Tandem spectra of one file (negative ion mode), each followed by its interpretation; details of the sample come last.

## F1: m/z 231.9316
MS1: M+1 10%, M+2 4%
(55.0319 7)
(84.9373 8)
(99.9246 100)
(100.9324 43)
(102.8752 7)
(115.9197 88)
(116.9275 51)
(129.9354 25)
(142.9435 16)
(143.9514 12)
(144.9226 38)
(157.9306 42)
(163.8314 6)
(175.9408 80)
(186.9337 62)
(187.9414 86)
Reads as inorganic or metal-containing ion. (p = 0.80). Retention 92 s. Energy setting: 30.

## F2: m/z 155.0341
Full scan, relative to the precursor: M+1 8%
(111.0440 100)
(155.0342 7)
Best ion formula, uncertain: C7H7O4-. This ion alone may not settle the call. (p = 0.89). Retention 92 s. Energy setting: 30.
Fragment ions: 155.0342 precursor; 111.0440 C6H7O2- (CO2 lost)

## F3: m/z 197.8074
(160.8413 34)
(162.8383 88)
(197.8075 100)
Reads as inorganic or metal-containing ion. This scan alone may not settle the call. (p = 0.67). Retention 92 s. Energy setting: 30.

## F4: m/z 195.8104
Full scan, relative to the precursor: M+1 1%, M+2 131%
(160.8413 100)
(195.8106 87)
Reads as inorganic or metal-containing ion. This scan alone may not settle the call. (p = 0.77). Retention 93 s. Energy setting: 30.

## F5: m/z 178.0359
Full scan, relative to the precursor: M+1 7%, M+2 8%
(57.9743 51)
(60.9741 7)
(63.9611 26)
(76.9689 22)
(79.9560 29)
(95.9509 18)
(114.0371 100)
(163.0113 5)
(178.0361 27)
Reads as inorganic or metal-containing ion. (p = 0.80). Retention 93 s. Energy setting: 30.

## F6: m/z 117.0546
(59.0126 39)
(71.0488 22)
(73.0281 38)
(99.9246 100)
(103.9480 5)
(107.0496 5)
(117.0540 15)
Ion formula C5H9O3-; adduct and structure open. The spectrum may be mixed. Retention 94 s. Energy setting: 30.

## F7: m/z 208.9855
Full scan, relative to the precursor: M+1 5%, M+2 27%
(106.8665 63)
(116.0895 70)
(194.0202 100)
Ion formula C6H6ClO6-; adduct and structure open. This scan alone may not settle the call. Much of the strong signal is not assigned to this ion. Retention 95 s. Energy setting: 30.

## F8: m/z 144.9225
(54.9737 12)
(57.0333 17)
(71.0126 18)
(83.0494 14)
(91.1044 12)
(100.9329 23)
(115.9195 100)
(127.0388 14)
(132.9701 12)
Reads as inorganic or metal-containing ion. This scan alone may not settle the call. (p = 0.71) The spectrum may be mixed. Retention 95 s. Energy setting: 30.

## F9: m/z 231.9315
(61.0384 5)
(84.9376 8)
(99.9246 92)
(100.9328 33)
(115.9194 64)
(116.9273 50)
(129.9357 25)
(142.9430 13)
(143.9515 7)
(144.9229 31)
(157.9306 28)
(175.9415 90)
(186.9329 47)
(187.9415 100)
Reads as inorganic or metal-containing ion. (p = 0.80). Retention 96 s. Energy setting: 30.

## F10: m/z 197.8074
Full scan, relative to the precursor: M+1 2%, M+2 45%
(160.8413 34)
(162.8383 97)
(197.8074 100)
Reads as inorganic or metal-containing ion. This scan alone may not settle the call. (p = 0.54). Retention 96 s. Energy setting: 30.

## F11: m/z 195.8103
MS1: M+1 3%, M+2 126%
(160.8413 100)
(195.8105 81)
Reads as inorganic or metal-containing ion. (p = 0.80). Retention 96 s. Energy setting: 30.

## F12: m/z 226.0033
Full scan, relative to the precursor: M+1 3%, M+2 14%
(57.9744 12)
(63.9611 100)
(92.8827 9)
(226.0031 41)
Reads as inorganic or metal-containing ion. This scan alone may not settle the call. (p = 0.78). Retention 98 s. Energy setting: 30.

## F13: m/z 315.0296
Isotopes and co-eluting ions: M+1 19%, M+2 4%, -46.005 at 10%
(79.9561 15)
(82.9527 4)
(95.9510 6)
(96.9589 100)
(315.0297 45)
Candidate ion formulas, none certain: C11H11N2O7S-, score 0.49. Retention 98 s. Energy setting: 30.

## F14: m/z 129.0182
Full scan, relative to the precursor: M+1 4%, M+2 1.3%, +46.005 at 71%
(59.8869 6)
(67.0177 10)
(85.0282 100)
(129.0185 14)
Ion formula C5H5O4-; adduct and structure open. This scan alone may not settle the call. (p = 0.97). Retention 99 s. Energy setting: 30.
Fragment ions: 129.0185 precursor; 85.0282 C4H5O2- (CO2 lost); 67.0177 C4H3O- (CH2O3 lost)

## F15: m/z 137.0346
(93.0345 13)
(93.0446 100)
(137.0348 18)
C6H5N2O2-; most likely C6H6N2O2 as [M-H]-. No structure assigned. This scan alone may not settle the call. (p = 0.83) The spectrum may be mixed. Retention 99 s. Energy setting: 30.
Possible structures for C6H6N2O2 [M-H]- (probability): 6-aminonicotinic acid, Nc1ccc(C(=O)O)cn1 (0.06); 1H-1,4-diazepine-2-carboxylic acid, O=C(O)C1=CN=CC=CN1 (0.03); Urocanic acid, O=C(O)C=Cc1cnc[nH]1 (0.03); 2-aminonicotinic acid, Nc1ncccc1C(=O)O (0.03); none of these (0.85)
Fragment ions: 137.0348 precursor; 93.0446 C5H5N2- (CO2 lost)

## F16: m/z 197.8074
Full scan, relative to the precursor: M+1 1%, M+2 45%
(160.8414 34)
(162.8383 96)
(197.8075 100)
Reads as inorganic or metal-containing ion. This scan alone may not settle the call. (p = 0.52). Retention 100 s. Energy setting: 30.

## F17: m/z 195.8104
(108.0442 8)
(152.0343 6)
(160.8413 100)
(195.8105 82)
Reads as inorganic or metal-containing ion. (p = 0.80). Retention 100 s. Energy setting: 30.

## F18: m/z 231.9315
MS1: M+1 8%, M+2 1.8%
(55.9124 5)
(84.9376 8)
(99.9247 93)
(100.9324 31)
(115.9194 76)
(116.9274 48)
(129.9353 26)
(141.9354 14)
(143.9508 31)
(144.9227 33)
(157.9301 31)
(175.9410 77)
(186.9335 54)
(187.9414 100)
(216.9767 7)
Reads as inorganic or metal-containing ion. (p = 0.80). Retention 103 s. Energy setting: 30.

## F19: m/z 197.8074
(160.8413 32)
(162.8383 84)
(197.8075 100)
Reads as inorganic or metal-containing ion. This scan alone may not settle the call. (p = 0.78). Retention 103 s. Energy setting: 30.

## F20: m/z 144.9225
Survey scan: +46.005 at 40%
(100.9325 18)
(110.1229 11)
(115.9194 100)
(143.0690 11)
Reads as inorganic or metal-containing ion. (p = 0.65). Retention 103 s. Energy setting: 30.

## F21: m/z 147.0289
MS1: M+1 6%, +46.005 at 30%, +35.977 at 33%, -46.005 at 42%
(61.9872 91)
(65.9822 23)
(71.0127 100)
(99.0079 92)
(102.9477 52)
Best ion formula, uncertain: C5H7O5-. (p = 0.81). Retention 105 s. Energy setting: 30.
Fragment ions: 99.0079 C4H3O3- (CH4O2 lost); 71.0127 C3H3O2- (C2H4O3 lost)

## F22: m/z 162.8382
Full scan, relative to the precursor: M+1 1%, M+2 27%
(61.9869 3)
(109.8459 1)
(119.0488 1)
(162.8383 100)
Reads as inorganic or metal-containing ion. This scan alone may not settle the call. (p = 0.78). Retention 105 s. Energy setting: 30.

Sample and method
Organism: Arabidopsis thaliana
Acquired on: Thermo Q Exactive HF hybrid Orbitrap
Sample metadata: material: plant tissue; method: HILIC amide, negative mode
Title: Arabidopsis Nit1 knockout metabolomics
